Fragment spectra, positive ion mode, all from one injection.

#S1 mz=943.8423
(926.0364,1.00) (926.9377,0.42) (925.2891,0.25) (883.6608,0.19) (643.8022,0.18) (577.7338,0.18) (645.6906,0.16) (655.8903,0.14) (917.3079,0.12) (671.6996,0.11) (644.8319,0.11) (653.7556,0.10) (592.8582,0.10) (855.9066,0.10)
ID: Tentative composition C59H111N2O6+. This ion alone may not settle the call. RT 1696 s.

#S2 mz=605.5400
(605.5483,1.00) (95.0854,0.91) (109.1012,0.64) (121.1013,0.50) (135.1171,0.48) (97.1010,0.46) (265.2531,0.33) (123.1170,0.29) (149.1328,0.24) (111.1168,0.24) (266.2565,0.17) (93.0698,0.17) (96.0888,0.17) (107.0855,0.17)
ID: Small ions: 149.1328 C11H17+, 135.1171 C10H15+, 123.1170 C9H15+, 121.1013 C9H13+, 111.1168 C8H15+, 109.1012 C8H13+, 107.0855 C8H11+, 97.1010 C7H13+, 95.0854 C7H11+, 93.0698 C7H9+. Formula candidates: C41H69N2O+ (78% of fragment height). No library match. RT 1696 s.

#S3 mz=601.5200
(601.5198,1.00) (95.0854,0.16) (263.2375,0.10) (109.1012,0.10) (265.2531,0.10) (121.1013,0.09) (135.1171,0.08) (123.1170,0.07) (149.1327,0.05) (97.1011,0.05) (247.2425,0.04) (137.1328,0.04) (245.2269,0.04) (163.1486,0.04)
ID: Likely formula C39H70O5 ([M+H-H2O]+, ion C39H69O4+). (p = 0.85). RT 1697 s.
Peak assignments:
- m/z 95.0854 C7H11+
- m/z 97.1011 C7H13+
- m/z 109.1012 C8H13+
- m/z 121.1013 C9H13+
- m/z 123.1170 C9H15+
- m/z 135.1171 C10H15+
- m/z 137.1328 C10H17+
- m/z 149.1327 C11H17+
- m/z 163.1486 C12H19+
- m/z 245.2269 C18H29+
- m/z 247.2425 C18H31+
- m/z 263.2375 C18H31O+
- m/z 265.2531 C18H33O+
- m/z 601.5198 C39H69O4+ (precursor)

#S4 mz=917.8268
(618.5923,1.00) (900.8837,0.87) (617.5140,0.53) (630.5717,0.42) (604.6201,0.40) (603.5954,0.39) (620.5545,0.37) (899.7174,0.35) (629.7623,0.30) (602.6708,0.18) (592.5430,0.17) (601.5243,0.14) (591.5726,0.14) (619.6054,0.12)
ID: Tentative composition C57H109N2O6+. This ion alone may not settle the call. (p = 0.81). RT 1701 s.
Peak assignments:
- m/z 591.5726 C39H75O3+
- m/z 617.5140 C39H69O5+
- m/z 619.6054 C41H79O3+
- m/z 630.5717 C40H74N2O3+•

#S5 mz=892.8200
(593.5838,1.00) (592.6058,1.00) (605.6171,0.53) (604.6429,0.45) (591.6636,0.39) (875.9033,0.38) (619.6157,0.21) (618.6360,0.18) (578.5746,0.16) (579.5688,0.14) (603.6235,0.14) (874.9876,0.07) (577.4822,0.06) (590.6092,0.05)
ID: Tentative composition C56H108NO6+. What was isolated is the M+2 isotope of that ion. RT 1706 s.

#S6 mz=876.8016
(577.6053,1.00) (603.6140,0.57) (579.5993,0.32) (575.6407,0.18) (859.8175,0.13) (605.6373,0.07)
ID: Tentative composition C55H106NO6+. A better scan would help confirm this. RT 1710 s.

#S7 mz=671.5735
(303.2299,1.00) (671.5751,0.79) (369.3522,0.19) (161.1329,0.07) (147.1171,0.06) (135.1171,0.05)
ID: Tentatively the lipid CE 18:2 (C45H76O2, [M+Na]+). (p = 0.58). RT 1711 s.
Peak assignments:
- m/z 135.1171 C10H15+
- m/z 147.1171 C11H15+
- m/z 161.1329 C12H17+
- m/z 303.2299 C18H32NaO2+
- m/z 369.3522 C27H45+
- m/z 671.5751 C45H76NaO2+ (precursor)

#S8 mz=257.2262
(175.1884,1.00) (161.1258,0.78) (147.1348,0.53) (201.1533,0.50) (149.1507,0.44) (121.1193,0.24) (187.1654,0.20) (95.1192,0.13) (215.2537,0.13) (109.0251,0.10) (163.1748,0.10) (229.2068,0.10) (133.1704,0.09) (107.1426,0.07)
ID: The ion is C19H29+. A better scan would help confirm this. Some main peaks are unassigned, so the spectrum may be mixed. RT 1714 s.

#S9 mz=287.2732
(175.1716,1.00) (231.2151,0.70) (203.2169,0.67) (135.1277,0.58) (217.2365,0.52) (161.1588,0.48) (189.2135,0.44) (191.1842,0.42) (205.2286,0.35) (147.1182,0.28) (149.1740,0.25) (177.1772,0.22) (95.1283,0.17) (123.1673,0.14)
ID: The ion is C21H35+. A better scan would help confirm this. Some main peaks are unassigned, so the spectrum may be mixed. RT 1716 s.

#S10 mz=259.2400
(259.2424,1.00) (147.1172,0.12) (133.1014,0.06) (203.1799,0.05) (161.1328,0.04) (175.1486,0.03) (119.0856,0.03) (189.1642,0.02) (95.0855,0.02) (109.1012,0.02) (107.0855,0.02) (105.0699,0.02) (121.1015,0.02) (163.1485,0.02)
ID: Small ions: 109.1012 C8H13+, 95.0855 C7H11+. No formula scored well. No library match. RT 1717 s.

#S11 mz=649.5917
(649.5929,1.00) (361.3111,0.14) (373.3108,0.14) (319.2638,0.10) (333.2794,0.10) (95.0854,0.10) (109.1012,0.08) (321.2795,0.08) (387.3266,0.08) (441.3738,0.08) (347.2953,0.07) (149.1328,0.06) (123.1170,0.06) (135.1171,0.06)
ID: Tentatively the lipid CE 18:2 (C45H76O2, [M+H]+). (p = 0.51). RT 1718 s.
Peak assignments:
- m/z 95.0854 C7H11+
- m/z 109.1012 C8H13+
- m/z 123.1170 C9H15+
- m/z 135.1171 C10H15+
- m/z 149.1328 C11H17+
- m/z 319.2638 C21H35O2+
- m/z 321.2795 C21H37O2+
- m/z 333.2794 C22H37O2+
- m/z 347.2953 C23H39O2+
- m/z 361.3111 C24H41O2+
- m/z 373.3108 C25H41O2+
- m/z 387.3266 C26H43O2+
- m/z 441.3738 C30H49O2+
- m/z 649.5929 C45H77O2+ (precursor)

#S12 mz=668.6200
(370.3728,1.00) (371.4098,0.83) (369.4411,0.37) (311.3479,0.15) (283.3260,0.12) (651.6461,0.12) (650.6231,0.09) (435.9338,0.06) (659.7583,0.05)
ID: Tentative composition C41H82NO5+. A better scan would help confirm this. RT 1720 s.

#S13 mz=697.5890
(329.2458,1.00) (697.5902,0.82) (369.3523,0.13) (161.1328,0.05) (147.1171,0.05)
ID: Likely formula C47H78O2 ([M+Na]+, ion C47H78NaO2+). Class: Steroids and steroid derivatives. (p = 0.95). RT 1721 s.
Peak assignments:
- m/z 147.1171 C11H15+
- m/z 161.1328 C12H17+
- m/z 329.2458 C20H34NaO2+
- m/z 369.3523 C27H45+
- m/z 697.5902 C47H78NaO2+ (precursor)

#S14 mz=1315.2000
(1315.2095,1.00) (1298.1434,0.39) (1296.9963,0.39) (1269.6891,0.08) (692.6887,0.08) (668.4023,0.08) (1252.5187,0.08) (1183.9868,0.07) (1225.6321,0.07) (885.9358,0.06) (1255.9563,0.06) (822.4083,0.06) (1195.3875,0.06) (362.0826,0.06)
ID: The ion is C90H156NO4+. This ion alone may not settle the call. RT 1722 s.

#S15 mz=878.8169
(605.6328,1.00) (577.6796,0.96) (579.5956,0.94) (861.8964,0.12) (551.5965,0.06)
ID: The ion is C55H108NO6+. A better scan would help confirm this. RT 1723 s.

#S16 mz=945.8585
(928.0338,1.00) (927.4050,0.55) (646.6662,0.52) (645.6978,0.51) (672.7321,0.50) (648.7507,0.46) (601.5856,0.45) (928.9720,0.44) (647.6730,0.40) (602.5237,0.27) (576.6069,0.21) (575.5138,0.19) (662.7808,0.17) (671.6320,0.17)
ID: Tentative composition C59H113N2O6+. This ion alone may not settle the call. RT 1726 s.

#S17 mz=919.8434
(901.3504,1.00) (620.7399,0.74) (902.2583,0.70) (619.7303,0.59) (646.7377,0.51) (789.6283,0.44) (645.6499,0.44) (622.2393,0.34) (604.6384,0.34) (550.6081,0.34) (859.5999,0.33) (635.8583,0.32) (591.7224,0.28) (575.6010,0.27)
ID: Tentative composition C57H111N2O6+. This ion alone may not settle the call. RT 1727 s.

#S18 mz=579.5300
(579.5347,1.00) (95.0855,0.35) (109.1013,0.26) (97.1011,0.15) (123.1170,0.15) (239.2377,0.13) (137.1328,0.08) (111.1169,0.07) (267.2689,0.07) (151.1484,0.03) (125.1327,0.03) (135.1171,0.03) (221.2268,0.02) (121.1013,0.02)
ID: Small ions: 151.1484 C11H19+, 137.1328 C10H17+, 135.1171 C10H15+, 125.1327 C9H17+, 123.1170 C9H15+, 121.1013 C9H13+, 111.1169 C8H15+, 109.1013 C8H13+, 97.1011 C7H13+, 95.0855 C7H11+. No formula scored well. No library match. RT 1728 s.

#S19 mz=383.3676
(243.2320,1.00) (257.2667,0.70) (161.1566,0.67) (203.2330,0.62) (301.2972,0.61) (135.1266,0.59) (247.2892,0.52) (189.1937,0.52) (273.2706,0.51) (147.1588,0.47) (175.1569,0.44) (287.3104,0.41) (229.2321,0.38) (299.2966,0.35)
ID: The ion is C28H47+. A better scan would help confirm this. RT 1730 s.

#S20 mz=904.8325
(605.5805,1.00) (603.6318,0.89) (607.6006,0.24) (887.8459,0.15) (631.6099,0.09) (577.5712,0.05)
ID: Tentative composition C57H110NO6+. Some main peaks are unassigned, so the spectrum may be mixed. RT 1732 s.

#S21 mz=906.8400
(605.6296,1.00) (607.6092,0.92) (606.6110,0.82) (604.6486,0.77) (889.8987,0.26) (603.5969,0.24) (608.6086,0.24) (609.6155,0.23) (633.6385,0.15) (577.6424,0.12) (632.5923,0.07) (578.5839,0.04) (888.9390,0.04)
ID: The ion is C57H110NO6+. What was isolated is the M+2 isotope of that ion. RT 1732 s.

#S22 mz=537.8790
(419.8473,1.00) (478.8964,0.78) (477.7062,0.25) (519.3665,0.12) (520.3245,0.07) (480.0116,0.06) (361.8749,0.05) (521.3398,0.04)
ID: Reads as inorganic or metal-containing ion. (p = 0.80). RT 1737 s.

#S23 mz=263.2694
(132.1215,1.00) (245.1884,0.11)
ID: Tentative composition C14H35N2O2+. A better scan would help confirm this. Some main peaks are unassigned, so the spectrum may be mixed. RT 1739 s.

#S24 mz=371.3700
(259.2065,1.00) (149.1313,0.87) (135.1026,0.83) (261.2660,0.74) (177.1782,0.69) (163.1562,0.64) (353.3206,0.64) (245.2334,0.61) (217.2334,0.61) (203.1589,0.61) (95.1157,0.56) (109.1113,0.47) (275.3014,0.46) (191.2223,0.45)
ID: Small ions: 163.1562 C6H19N4O+. No formula scored well. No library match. RT 1740 s.

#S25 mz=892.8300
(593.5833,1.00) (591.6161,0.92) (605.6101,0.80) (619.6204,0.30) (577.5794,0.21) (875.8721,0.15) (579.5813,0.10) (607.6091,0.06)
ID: Tentative composition C56H110NO6+. A better scan would help confirm this. RT 1750 s.

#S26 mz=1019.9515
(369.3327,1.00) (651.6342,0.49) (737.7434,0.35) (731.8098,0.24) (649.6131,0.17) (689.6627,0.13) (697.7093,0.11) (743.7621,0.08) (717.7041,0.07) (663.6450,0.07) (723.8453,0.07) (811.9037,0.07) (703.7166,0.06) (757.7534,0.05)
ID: Tentative composition C72H123O2+. A better scan would help confirm this. Some main peaks are unassigned, so the spectrum may be mixed. RT 1757 s.

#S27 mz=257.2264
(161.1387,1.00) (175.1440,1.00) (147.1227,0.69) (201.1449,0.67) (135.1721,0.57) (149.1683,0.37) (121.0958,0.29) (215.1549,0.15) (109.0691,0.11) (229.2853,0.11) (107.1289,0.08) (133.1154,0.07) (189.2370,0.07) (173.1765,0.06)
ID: The ion is C19H29+. A better scan would help confirm this. Some main peaks are unassigned, so the spectrum may be mixed. RT 1760 s.

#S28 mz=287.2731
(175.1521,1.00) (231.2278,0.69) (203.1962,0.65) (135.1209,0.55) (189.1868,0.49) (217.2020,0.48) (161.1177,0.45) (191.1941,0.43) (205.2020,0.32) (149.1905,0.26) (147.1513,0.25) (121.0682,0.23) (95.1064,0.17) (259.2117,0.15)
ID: The ion is C21H35+. A better scan would help confirm this. Some main peaks are unassigned, so the spectrum may be mixed. RT 1762 s.

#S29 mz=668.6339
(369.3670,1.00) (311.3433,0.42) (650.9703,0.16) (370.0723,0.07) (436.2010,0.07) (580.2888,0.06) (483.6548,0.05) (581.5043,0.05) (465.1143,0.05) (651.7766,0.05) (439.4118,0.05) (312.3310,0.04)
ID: The ion is C45H82NO2+. A better scan would help confirm this. Some main peaks are unassigned, so the spectrum may be mixed. RT 1764 s.

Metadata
Source: Homo sapiens
Acquired on: LTQ Velos ETD
Sample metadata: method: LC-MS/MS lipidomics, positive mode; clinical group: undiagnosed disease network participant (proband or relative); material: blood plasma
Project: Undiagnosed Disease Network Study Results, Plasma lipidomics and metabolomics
